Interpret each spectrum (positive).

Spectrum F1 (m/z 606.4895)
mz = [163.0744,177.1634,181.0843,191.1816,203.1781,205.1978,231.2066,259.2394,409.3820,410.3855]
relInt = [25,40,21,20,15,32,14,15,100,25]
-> No annotation. Retention 1198 s.

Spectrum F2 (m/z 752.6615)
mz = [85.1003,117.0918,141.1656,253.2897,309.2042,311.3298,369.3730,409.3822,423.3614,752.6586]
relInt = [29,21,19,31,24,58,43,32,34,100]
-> C42H90NO9+; most likely C42H86O9 as [M+NH4]+. No structure assigned. Retention 1184 s.
Assigned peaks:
752.6586 = C42H90NO9+ (precursor)
409.3822 = C30H49+
369.3730 = C24H49O2+
311.3298 = C21H43O+
309.2042 = C18H29O4+
253.2897 = C18H37+
117.0918 = C6H13O2+
85.1003 = C6H13+

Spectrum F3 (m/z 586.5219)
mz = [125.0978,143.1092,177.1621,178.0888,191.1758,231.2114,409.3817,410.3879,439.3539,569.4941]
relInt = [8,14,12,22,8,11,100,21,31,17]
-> Best ion formula, uncertain: C38H68NO3+. Retention 1192 s.
Assigned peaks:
569.4941 = C38H65O3+
409.3817 = C30H49+
231.2114 = C17H27+

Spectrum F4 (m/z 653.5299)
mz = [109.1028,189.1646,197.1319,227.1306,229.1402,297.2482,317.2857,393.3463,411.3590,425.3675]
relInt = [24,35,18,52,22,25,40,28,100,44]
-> Unknown. Retention 1196 s.

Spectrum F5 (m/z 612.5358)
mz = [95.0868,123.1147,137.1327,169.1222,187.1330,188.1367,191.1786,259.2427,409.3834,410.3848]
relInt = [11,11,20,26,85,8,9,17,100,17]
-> Candidate ion formulas, none certain: C40H70NO3+ (63% of fragment height). If C40H70NO3+: fragment formulas: 409.3834 C30H49+, 259.2427 C19H31+, 187.1330 C10H19O3+, 169.1222 C10H17O2+, 137.1327 C10H17+. Retention 1198 s.

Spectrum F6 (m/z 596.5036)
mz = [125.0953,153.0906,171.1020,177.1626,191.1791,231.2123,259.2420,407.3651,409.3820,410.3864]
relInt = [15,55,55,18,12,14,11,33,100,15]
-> C39H66NO3+; most likely C39H62O3 as [M+NH4]+. No structure assigned. Retention 1180 s.
Assigned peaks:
409.3820 = C30H49+
407.3651 = C30H47+
259.2420 = C19H31+
171.1020 = C9H15O3+
153.0906 = C9H13O2+
125.0953 = C8H13O+

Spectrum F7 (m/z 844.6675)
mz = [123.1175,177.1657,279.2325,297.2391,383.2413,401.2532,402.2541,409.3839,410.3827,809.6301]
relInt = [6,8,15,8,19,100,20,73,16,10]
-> Losses from the precursor: H2O + NH3 to 809.6301. Retention 1190 s.

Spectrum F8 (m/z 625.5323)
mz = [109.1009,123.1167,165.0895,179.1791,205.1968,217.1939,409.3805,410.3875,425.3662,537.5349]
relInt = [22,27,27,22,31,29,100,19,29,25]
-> Best ion formula, uncertain: C40H69N2O3+. This ion alone may not settle the call. Retention 1179 s.
Assigned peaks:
425.3662 = C29H47NO+•
217.1939 = C16H25+
179.1791 = C13H23+
109.1009 = C8H13+

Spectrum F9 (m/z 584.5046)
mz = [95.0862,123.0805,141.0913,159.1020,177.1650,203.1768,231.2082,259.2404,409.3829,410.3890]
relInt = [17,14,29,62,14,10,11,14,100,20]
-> C38H66NO3+; most likely C38H62O3 as [M+NH4]+. No structure assigned. Retention 1183 s.
Assigned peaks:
409.3829 = C30H49+
259.2404 = C19H31+
159.1020 = C8H15O3+
141.0913 = C8H13O2+
123.0805 = C8H11O+
95.0862 = C7H11+

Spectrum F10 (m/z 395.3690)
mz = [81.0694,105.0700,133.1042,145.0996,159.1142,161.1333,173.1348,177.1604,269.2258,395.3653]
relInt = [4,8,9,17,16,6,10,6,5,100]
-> Best ion formula, uncertain: C29H47+. Retention 1196 s.

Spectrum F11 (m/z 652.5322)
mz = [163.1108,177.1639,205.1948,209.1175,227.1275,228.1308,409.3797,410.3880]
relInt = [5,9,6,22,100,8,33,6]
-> C42H70NO4+; most likely C42H66O4 as [M+NH4]+. No structure assigned. This scan alone may not settle the call. Retention 1176 s.
Assigned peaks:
227.1275 = C12H19O4+
209.1175 = C12H17O3+
205.1948 = C15H25+
177.1639 = C13H21+
163.1108 = C11H15O+

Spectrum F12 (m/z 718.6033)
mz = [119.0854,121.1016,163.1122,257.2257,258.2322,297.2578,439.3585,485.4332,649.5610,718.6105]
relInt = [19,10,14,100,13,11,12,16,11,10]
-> Best ion formula, uncertain: C44H80NO6+. Retention 1188 s.
Assigned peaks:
649.5610 = C40H75NO5+•
485.4332 = C33H57O2+
297.2578 = C22H33+
257.2257 = C19H29+
163.1122 = C11H15O+
119.0854 = C9H11+

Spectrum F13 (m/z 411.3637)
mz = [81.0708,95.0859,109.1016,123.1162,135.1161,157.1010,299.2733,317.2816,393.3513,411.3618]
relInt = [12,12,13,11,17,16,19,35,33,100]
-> Ion formula C29H47O+; adduct and structure open. Retention 1197 s.
Assigned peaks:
411.3618 = C29H47O+ (precursor)
393.3513 = C29H45+
299.2733 = C22H35+
157.1010 = C12H13+
109.1016 = C8H13+
95.0859 = C7H11+
81.0708 = C6H9+

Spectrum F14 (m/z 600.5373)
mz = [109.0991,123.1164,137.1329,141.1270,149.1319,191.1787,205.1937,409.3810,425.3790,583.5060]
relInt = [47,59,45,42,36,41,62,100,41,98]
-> Best ion formula, uncertain: C39H70NO3+. Retention 1175 s.
Assigned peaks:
583.5060 = C39H67O3+
425.3790 = C30H49O+
409.3810 = C30H49+
141.1270 = C9H17O+
137.1329 = C10H17+

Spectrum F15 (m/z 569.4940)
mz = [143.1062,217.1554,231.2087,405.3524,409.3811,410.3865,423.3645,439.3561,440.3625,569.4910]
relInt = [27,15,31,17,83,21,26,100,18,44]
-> Best ion formula, uncertain: C38H65O3+. This ion alone may not settle the call. Retention 1190 s.
Assigned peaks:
569.4910 = C38H65O3+ (precursor)
440.3625 = C30H48O2+•
439.3561 = C30H47O2+
423.3645 = C30H47O+
409.3811 = C30H49+
143.1062 = C8H15O2+

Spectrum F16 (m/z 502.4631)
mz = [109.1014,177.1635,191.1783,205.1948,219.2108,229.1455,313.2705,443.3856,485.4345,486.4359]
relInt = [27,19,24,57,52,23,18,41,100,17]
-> Best ion formula, uncertain: C33H60NO2+. Retention 1187 s.
Assigned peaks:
485.4345 = C33H57O2+
219.2108 = C16H27+
205.1948 = C15H25+
177.1635 = C13H21+
109.1014 = C8H13+

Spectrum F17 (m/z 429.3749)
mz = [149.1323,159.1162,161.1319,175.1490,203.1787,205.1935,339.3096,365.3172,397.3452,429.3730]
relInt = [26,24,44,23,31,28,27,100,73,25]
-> Best ion formula, uncertain: C29H49O2+. Retention 1180 s.
Assigned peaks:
429.3730 = C29H49O2+ (precursor)
397.3452 = C28H45O+
159.1162 = C12H15+

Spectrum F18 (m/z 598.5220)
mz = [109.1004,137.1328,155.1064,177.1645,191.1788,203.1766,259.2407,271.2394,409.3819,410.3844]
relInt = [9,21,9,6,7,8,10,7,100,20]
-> C39H68NO3+; most likely C39H64O3 as [M+NH4]+. No structure assigned. Retention 1187 s.
Assigned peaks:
409.3819 = C30H49+
259.2407 = C19H31+
177.1645 = C13H21+
155.1064 = C9H15O2+
137.1328 = C10H17+
109.1004 = C8H13+

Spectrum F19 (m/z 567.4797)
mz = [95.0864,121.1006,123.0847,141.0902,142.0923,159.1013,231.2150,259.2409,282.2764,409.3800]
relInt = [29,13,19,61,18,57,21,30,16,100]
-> Best ion formula, uncertain: C38H63O3+. This ion alone may not settle the call. Retention 1181 s.
Assigned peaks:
259.2409 = C19H31+
159.1013 = C8H15O3+
141.0902 = C8H13O2+
95.0864 = C7H11+

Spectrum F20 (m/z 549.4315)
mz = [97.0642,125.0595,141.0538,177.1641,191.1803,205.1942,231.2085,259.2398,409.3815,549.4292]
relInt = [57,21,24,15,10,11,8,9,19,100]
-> Unknown. Retention 1188 s.

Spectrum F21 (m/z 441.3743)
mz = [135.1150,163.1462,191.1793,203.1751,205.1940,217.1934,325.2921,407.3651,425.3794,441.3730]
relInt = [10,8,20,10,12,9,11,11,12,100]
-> Ion formula C30H49O2+; adduct and structure open. Retention 1180 s.

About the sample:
Source given for the study: eudicotyledons
Instrument: Maxis II q-TOF
Preparation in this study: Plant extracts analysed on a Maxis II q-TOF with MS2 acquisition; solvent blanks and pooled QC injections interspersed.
Project: Various plant parts
